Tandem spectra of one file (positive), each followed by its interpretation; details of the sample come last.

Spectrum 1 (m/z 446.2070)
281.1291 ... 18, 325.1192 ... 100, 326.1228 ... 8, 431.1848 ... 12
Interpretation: No confident match or formula. Retention 570 s.

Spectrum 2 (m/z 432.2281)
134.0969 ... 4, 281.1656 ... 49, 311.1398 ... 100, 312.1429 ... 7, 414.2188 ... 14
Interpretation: Ion formula probably C26H30N3O3+. Retention 570 s.
Assigned peaks: 134.0969 C9H12N+ | 281.1656 C18H21N2O+ | 311.1398 C18H19N2O3+ | 414.2188 C26H28N3O2+ loss of H2O

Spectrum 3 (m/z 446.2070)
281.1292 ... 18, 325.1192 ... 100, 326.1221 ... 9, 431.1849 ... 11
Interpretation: No annotation. Retention 570 s.

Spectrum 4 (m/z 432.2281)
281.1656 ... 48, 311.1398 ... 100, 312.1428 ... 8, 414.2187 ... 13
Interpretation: Ion formula probably C26H30N3O3+. Retention 571 s.
Assigned peaks: 281.1656 C18H21N2O+ | 311.1398 C18H19N2O3+ | 414.2187 C26H28N3O2+ loss of H2O

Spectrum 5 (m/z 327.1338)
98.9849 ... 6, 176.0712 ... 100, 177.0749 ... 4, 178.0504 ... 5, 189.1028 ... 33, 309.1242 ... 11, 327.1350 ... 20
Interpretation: Ion C18H19N2O4+, likely [M+H]+ of C18H18N2O4; structure open. Retention 571 s.
Assigned peaks: 176.0712 C10H10NO2+ | 178.0504 C9H8NO3+ | 189.1028 C11H13N2O+ | 309.1242 C18H17N2O3+ loss of H2O | 327.1350 C18H19N2O4+ (precursor)

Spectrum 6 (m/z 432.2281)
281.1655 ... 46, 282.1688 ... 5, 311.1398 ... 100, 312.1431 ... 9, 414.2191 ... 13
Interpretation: Ion formula probably C26H30N3O3+. Retention 572 s.
Assigned peaks: 281.1655 C18H21N2O+ | 311.1398 C18H19N2O3+ | 414.2191 C26H28N3O2+ loss of H2O

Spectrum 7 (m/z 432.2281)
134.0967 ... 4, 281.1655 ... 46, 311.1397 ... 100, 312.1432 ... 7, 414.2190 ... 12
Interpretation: Ion formula probably C26H30N3O3+. Retention 572 s.
Assigned peaks: 134.0967 C9H12N+ | 281.1655 C18H21N2O+ | 311.1397 C18H19N2O3+ | 414.2190 C26H28N3O2+ loss of H2O

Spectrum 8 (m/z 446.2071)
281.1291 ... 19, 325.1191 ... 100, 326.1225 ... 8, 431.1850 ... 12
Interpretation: No confident match or formula. Retention 572 s.

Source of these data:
Run type: blank
Method: hydroxyl derivatization
Data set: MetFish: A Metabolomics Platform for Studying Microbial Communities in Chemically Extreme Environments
